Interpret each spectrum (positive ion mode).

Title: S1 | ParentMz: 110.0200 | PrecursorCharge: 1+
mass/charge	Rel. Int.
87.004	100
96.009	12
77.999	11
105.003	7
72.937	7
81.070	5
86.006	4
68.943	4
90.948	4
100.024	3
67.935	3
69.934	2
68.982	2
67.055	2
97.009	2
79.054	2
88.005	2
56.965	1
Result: Likely magnesium adduct ion: MgC2H4N3O+. A better scan would help confirm this. RT = 69 s

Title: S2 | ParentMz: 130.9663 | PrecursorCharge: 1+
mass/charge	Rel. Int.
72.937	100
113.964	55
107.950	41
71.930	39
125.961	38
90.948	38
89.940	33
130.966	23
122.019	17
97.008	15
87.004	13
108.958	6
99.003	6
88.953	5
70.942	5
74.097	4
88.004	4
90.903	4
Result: Reads as inorganic or metal-containing ion. RT = 75 s

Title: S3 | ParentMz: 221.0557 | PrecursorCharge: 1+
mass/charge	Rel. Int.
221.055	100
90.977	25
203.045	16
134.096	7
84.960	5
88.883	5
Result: Tentative composition C10H9N2O4+. A better scan would help confirm this. RT = 80 s

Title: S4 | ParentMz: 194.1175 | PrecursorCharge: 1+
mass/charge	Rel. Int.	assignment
194.117	100	precursor
135.044	61	C8H7O2+ loss of C3H9N
58.066	20	C3H8N+
188.925	5
84.960	5
107.049	4	C7H7O+ loss of C4H9NO
136.048	3
170.914	2
112.931	1
68.017	1
Result: Tentatively (4-carboxyphenyl)methyl-trimethylazanium, C[N+](C)(C)Cc1ccc(C(=O)O)cc1 (C11H16NO2, [M]+). RT = 94 s.
Possible structures for C11H16NO2 [M]+ (probability): (4-carboxyphenyl)methyl-trimethylazanium, C[N+](C)(C)Cc1ccc(C(=O)O)cc1: 0.57; (3-carboxyphenyl)methyl-trimethylazanium, C[N+](C)(C)Cc1cccc(C(=O)O)c1: 0.06; something else: 0.37

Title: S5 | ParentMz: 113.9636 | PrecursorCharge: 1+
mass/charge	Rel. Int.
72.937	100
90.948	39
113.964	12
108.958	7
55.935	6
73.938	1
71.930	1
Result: Reads as inorganic or metal-containing ion. RT = 96 s

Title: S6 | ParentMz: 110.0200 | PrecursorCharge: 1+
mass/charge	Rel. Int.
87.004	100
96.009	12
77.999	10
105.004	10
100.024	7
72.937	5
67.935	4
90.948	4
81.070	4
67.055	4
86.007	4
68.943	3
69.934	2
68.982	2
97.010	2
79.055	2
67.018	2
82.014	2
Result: Likely magnesium adduct ion: MgC2H4N3O+. RT = 100 s

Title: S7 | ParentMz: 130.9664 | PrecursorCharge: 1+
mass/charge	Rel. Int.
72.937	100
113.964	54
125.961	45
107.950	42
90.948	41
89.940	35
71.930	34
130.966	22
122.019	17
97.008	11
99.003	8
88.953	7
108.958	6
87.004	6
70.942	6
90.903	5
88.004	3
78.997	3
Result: Reads as inorganic or metal-containing ion. RT = 105 s

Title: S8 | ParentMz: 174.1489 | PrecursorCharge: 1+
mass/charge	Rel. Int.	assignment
156.138	100	C9H18NO+ loss of H2O
174.149	36	precursor
146.060	28
69.070	12	C5H9+
148.977	11
93.070	8	C7H9+ loss of C2H11NO2
97.065	6	C6H9O+ loss of C3H11NO
105.908	6
79.055	6	C6H7+ loss of C3H13NO2
82.923	4
Result: Tentatively 9-aminononanoic acid, NCCCCCCCCC(=O)O (C9H19NO2, [M+H]+). RT = 106 s.
Possible structures for C9H19NO2 [M+H]+ (probability): 9-aminononanoic acid, NCCCCCCCCC(=O)O: 0.64; something else: 0.36

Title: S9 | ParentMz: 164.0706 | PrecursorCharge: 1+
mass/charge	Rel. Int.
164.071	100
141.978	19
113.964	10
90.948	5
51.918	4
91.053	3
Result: Tentative composition C9H10NO2+. A better scan would help confirm this. RT = 114 s

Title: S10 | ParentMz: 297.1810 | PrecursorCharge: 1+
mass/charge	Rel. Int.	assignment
297.181	100	precursor
197.128	16	C10H17N2O2+
97.076	12	C5H9N2+
101.059	5	C5H9O2+
55.055	4	C4H7+
183.175	3	C12H23O+
Result: Tentative composition C15H25N2O4+. A better scan would help confirm this. RT = 117 s

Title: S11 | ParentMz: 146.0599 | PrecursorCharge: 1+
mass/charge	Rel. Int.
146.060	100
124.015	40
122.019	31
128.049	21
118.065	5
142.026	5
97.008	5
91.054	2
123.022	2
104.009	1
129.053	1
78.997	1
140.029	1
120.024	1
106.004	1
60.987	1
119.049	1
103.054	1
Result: Composition C9H8NO+; not identified further. RT = 120 s

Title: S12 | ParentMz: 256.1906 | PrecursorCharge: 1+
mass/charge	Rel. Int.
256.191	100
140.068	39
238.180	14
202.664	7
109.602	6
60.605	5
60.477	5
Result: Tentative composition C14H26NO3+. RT = 122 s

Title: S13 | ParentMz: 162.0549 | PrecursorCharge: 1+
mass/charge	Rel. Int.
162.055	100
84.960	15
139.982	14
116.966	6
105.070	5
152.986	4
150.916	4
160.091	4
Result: Tentative composition C9H8NO2+. A better scan would help confirm this. RT = 127 s

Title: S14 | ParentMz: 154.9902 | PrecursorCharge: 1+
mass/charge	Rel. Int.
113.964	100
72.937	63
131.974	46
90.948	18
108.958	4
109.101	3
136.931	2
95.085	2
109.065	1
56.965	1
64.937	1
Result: Reads as inorganic or metal-containing ion. RT = 128 s

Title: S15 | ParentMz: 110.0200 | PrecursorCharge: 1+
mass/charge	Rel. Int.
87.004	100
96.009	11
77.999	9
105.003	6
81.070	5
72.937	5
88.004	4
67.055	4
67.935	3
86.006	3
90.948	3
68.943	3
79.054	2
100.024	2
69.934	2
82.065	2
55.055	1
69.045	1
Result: Likely magnesium adduct ion: MgC2H4N3O+. A better scan would help confirm this. RT = 130 s

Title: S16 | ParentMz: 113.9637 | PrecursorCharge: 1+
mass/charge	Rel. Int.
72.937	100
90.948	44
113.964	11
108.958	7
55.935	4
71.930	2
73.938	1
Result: Likely iron adduct ion: FeC2H4NO+. RT = 134 s

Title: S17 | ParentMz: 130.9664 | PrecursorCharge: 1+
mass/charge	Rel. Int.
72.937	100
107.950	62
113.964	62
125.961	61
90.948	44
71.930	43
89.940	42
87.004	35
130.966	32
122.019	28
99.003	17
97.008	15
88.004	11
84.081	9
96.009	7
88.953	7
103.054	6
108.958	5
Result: Likely iron adduct ion: FeC2H5NO2+. RT = 136 s

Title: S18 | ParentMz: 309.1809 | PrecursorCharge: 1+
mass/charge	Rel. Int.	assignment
309.181	100	precursor
209.129	24	C11H17N2O2+
101.060	15	C5H9O2+
275.233	5
76.004	5
52.922	5
59.994	4
Result: Ion C16H25N2O4+, likely [M+H]+ of C16H24N2O4; structure open. RT = 138 s

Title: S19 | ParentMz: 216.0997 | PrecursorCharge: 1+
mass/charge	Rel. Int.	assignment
157.026	100	C8H6NaO2+ loss of C3H9N
216.100	14	precursor
187.133	12
158.029	5
123.117	4	C9H15+ loss of C2NNaO2
145.929	4
60.023	3
Result: Ion C11H15NNaO2+, likely [M+Na]+ of C11H15NO2; structure open. A better scan would help confirm this. RT = 139 s

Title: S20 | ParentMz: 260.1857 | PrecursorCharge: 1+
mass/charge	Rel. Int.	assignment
74.060	100	C3H8NO+
260.186	13	precursor
112.039	8	C5H6NO2+
56.050	6	C3H6N+
155.059	5
193.205	5
57.020	4
Result: Tentative composition C13H26NO4+. RT = 143 s

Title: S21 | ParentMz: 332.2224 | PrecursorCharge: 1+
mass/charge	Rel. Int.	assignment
332.222	100	precursor
146.045	11
232.170	10	C15H22NO+
214.159	8	C15H20N+
186.129	6	C13H16N+
Result: Tentative composition C20H30NO3+. A better scan would help confirm this. RT = 144 s

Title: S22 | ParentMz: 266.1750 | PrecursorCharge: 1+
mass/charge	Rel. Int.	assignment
266.175	100	precursor
100.075	25	C5H10NO+
204.138	11	C13H18NO+ loss of C2H6O2
107.049	4	C7H7O+
111.983	3
63.985	3
Result: Ion C15H24NO3+, likely [M+H]+ of C15H23NO3; structure open. RT = 150 s

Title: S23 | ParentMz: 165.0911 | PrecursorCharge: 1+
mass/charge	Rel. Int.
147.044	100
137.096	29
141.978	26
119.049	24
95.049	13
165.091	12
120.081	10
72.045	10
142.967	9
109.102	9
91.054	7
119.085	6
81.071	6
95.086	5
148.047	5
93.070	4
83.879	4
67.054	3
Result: Precursor loses CO to 137.096, C2H6O to 119.049. Low-mass fragments fit 137.096 C9H13O+, 120.081 C8H10N+, 119.085 C9H11+, 109.102 C8H13+, 95.086 C7H11+, 95.049 C6H7O+, 91.054 C7H7+. RT = 151 s

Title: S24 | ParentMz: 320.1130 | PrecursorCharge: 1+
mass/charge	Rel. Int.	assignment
274.107	100	C15H16NO4+ loss of CH2O2
271.107	14
320.111	14	precursor
139.039	9	C7H7O3+
228.102	9	C14H14NO2+ loss of C2H4O4
275.111	9
273.123	7
301.119	6
229.097	6
243.111	5
167.149	5
83.050	4	C5H7O+
282.064	4
147.921	4
101.120	4
51.977	3
Result: Ion C16H18NO6+, likely [M+H]+ of C16H17NO6; structure open. RT = 153 s

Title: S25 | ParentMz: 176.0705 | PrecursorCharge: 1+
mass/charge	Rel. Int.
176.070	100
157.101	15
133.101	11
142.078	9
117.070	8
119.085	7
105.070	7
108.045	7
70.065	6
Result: Tentative composition C10H10NO2+. RT = 154 s

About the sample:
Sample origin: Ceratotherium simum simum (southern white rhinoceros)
MS platform: Q Exactive
Preparation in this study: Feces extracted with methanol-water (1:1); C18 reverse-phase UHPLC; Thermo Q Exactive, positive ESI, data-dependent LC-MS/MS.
Material: feces
Health: healthy
Extract: methanol-water (1:1)
Setting: zoo
Method: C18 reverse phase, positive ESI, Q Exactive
Sex: female
Latitude and longitude as deposited: 32.88 N, 117.23 W
Project: SD Zoo - Rhino fecal samples 2019
Tags: Rhino, fecal
